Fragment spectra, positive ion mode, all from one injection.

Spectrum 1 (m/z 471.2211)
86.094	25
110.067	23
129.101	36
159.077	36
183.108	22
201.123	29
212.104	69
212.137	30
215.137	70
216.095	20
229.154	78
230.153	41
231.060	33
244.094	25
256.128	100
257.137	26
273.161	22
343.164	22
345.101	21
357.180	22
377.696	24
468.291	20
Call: Formula candidates: C24H31N4O6+ (84% of fragment height). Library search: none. RT = 3.0 min

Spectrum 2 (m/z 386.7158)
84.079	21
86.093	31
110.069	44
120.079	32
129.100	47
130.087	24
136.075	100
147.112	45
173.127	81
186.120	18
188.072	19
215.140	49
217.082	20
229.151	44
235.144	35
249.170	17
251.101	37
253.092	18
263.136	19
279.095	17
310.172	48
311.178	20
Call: Low-mass fragments fit 136.075 C8H10NO+. No confident formula. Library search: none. RT = 3.2 min

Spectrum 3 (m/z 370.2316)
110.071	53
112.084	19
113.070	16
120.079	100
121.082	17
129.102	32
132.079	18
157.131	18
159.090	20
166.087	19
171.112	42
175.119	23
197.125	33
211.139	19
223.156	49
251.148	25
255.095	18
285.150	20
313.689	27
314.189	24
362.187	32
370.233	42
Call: Low-mass fragments fit 132.079 C9H10N+, 129.102 C6H13N2O+, 113.070 C5H9N2O+. No confident formula. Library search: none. RT = 3.2 min

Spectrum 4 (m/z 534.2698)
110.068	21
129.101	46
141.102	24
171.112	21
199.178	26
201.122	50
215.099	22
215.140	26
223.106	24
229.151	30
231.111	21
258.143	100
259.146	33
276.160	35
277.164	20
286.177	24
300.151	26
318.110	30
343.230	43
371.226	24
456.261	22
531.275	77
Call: Low-mass fragments fit 141.102 C7H13N2O+. No confident formula. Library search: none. RT = 3.3 min

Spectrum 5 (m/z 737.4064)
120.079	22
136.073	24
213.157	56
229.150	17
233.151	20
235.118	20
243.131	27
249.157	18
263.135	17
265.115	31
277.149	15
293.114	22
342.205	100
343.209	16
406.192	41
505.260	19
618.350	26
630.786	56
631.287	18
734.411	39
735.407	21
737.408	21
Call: Best ion formula, uncertain: C35H57N6O11+. This scan alone may not settle the call. RT = 3.7 min.
Chance of each structure for C35H56N6O11 [M+H]+: CCC(C)C(NC(=O)C(CO)NC(=O)C(Cc1ccc(O)cc1)NC(=O)C(CCC(=O)O)NC(=O)C(CC(C)C)NC(=O)C(N)CC(C)C)C(=O)O, p=0.04; CCC(C)C(N)C(=O)NC(C(=O)NC(CO)C(=O)NC(Cc1ccc(O)cc1)C(=O)NC(CCC(=O)O)C(=O)NC(CC(C)C)C(=O)O)C(C)CC, p=0.03; CC(C)CC(NC(=O)CCC(N)C(=O)O)C(=O)NC(Cc1ccc(O)cc1)C(=O)NC(C(=O)NC(CC(C)C)C(=O)NC(C(=O)O)C(C)O)C(C)C (in silico), p=0.03; other, p=0.90
Assigned peaks: 737.408 = C35H57N6O11+ (precursor); 342.205 = C21H28NO3+; 277.149 = C10H21N4O5+; 243.131 = C9H17N5O3+•; 235.118 = C11H15N4O2+; 233.151 = C15H21O2+; 120.079 = C8H10N+

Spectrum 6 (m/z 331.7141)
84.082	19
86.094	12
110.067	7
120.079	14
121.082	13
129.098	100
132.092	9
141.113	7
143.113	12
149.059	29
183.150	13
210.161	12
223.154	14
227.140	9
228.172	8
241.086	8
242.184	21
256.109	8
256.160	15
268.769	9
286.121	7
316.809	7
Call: Low-mass fragments fit 120.079 C8H10N+. No confident formula. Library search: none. RT = 3.8 min

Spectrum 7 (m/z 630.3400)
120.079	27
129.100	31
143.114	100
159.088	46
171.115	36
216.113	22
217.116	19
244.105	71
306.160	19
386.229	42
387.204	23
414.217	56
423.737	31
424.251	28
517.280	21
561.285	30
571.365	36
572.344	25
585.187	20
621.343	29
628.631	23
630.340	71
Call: Low-mass fragments fit 171.115 C13H15+. No confident formula. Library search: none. RT = 4.3 min

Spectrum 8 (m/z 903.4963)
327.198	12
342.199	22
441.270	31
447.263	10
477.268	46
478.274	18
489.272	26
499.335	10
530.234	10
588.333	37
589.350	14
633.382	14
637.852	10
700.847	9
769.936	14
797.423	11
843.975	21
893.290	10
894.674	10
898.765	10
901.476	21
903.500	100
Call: No confident formula. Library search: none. RT = 4.5 min

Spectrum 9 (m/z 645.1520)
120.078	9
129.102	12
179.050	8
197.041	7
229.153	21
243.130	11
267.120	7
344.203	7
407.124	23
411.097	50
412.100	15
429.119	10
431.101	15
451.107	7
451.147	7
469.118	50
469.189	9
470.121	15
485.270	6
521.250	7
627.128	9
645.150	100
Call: Mass differences fit C6H8O6 to 469.118. Low-mass fragments fit 129.102 C6H13N2O+. No confident formula. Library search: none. RT = 5.3 min

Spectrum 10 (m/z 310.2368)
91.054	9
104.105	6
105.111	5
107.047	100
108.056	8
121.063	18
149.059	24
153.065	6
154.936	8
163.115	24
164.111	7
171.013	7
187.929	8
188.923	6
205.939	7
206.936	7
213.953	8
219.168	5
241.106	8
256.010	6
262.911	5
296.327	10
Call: Best ion formula, uncertain: C18H32NO3+. Some main peaks are unassigned, so the spectrum may be mixed. RT = 7.4 min

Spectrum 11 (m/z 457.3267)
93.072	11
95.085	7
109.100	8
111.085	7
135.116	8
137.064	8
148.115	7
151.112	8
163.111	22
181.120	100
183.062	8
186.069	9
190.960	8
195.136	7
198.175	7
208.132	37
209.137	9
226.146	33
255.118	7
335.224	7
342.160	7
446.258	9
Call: Best ion formula, uncertain: C27H46NaO4+. This ion alone may not settle the call. RT = 7.8 min.
Assigned peaks: 195.136 = C12H19O2+; 183.062 = C7H12NaO4+; 181.120 = C11H17O2+; 163.111 = C11H15O+; 135.116 = C10H15+; 109.100 = C8H13+; 95.085 = C7H11+

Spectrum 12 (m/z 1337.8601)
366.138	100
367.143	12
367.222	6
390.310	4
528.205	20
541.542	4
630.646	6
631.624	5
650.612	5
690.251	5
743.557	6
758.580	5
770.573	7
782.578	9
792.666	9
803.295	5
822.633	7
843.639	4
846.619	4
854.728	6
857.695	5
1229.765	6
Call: Tentatively GA1 d18:1/24:1, CCCCCCCCC=CCCCCCCCCCCCCCC(=O)NC(COC1OC(CO)C(OC2OC(CO)C(OC3OC(CO)C(O)C(OC4OC(CO)C(O)C(O)C4O)C3NC(C)=O)C(O)C2O)C(O)C1O)C(O)C=CCCCCCCCCCCCCC or a related isomer (C68H124N2O23, [M+H]+). RT = 8.3 min.
Chance of each structure for C68H124N2O23 [M+H]+: Gb4Cer d18:1/24:1, CCCCCCCCC=CCCCCCCCCCCCCCC(=O)NC(COC1OC(CO)C(OC2OC(CO)C(OC3OC(CO)C(O)C(OC4OC(CO)C(O)C(O)C4NC(C)=O)C3O)C(O)C2O)C(O)C1O)C(O)C=CCCCCCCCCCCCCC, p=0.16; GA1 d20:0/22:2, CCCCCC=CCC=CCCCCCCCCCCCC(=O)NC(COC1OC(CO)C(OC2OC(CO)C(OC3OC(CO)C(O)C(OC4OC(CO)C(O)C(O)C4O)C3NC(C)=O)C(O)C2O)C(O)C1O)C(O)CCCCCCCCCCCCCCCCC, p=0.14; GA1 d18:1/24:1, CCCCCCCCC=CCCCCCCCCCCCCCC(=O)NC(COC1OC(CO)C(OC2OC(CO)C(OC3OC(CO)C(O)C(OC4OC(CO)C(O)C(O)C4O)C3NC(C)=O)C(O)C2O)C(O)C1O)C(O)C=CCCCCCCCCCCCCC, p=0.12; iGb4Cer d18:1/24:1, CCCCCCCCC=CCCCCCCCCCCCCCC(=O)NC(COC1OC(CO)C(OC2OC(CO)C(O)C(OC3OC(CO)C(O)C(OC4OC(CO)C(O)C(O)C4NC(C)=O)C3O)C2O)C(O)C1O)C(O)C=CCCCCCCCCCCCCC, p=0.09; GA1 d20:1/22:1, CCCCCCCCC=CCCCCCCCCCCCC(=O)NC(COC1OC(CO)C(OC2OC(CO)C(OC3OC(CO)C(O)C(OC4OC(CO)C(O)C(O)C4O)C3NC(C)=O)C(O)C2O)C(O)C1O)C(O)C=CCCCCCCCCCCCCCCC, p=0.05; other, p=0.44
Assigned peaks: 857.695 = C52H93N2O7+; 367.222 = C19H31N2O5+; 366.138 = C14H24NO10+

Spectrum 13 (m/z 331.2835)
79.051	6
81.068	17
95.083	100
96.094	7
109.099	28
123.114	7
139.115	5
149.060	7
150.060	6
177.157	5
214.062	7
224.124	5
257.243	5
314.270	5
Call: Composition C19H39O4+; not identified further. Some main peaks are unassigned, so the spectrum may be mixed. RT = 8.4 min

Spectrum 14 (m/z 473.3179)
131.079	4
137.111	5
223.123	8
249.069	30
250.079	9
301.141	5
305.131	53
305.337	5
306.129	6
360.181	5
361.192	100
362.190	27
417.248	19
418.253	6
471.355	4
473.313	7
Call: Best ion formula, uncertain: C29H46O3P+. This scan alone may not settle the call. RT = 9.8 min

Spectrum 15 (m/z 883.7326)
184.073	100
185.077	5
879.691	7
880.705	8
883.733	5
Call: Tentatively the lipid PC O-44:3 (C52H100NO7P, [M+H]+). What was isolated is the M+1 isotope of that ion. RT = 9.9 min

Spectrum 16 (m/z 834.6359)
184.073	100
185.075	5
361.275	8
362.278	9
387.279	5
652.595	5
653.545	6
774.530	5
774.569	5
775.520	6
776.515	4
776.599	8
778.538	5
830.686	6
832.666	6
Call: Ion C49H89NO7P+, likely [M+H]+ of C49H88NO7P; structure open. Likely class: Glycerophospholipids. RT = 10.3 min.
Assigned peaks: 362.278 = C19H41NO3P+

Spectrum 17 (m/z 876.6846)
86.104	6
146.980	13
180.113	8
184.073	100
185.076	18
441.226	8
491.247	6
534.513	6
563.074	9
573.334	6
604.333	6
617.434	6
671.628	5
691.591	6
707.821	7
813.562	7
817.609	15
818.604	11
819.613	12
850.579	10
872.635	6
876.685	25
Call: [M+H]+ of PC O-44:6, C52H94NO7P. This scan alone may not settle the call. RT = 11.4 min.
Assigned peaks: 876.685 = C52H95NO7P+ (precursor); 819.613 = C48H86NO7P+•; 818.604 = C48H85NO7P+ (C4H10 lost); 817.609 = C49H86O7P+ (C3H9N lost); 671.628 = C45H83O3+

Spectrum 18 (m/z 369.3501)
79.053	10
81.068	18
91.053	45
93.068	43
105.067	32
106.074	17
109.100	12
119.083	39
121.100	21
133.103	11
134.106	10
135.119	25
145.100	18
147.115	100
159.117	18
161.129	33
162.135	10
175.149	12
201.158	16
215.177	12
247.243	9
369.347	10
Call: Composition C27H45+; not identified further. RT = 11.8 min

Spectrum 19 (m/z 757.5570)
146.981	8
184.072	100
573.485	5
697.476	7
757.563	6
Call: Tentatively the lipid PC 34:3 (C42H78NO8P, [M+H]+). What was isolated is the M+1 isotope of that ion. RT = 11.9 min

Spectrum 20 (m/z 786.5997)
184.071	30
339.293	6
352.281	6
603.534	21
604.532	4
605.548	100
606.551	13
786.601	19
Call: Composition C44H85NO8P+; not identified further. This scan alone may not settle the call. RT = 13.5 min.
Assigned peaks: 786.601 = C44H85NO8P+ (precursor); 605.548 = C39H73O4+; 352.281 = C21H38NO3+

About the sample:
Sample origin: Homo sapiens
Instrument: maXis
Clinical group: cystic fibrosis
Method: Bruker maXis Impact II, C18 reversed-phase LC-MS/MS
Material: sputum
Extract: ethyl acetate and methanol
Project: Longitudinal CF Sputum Samples
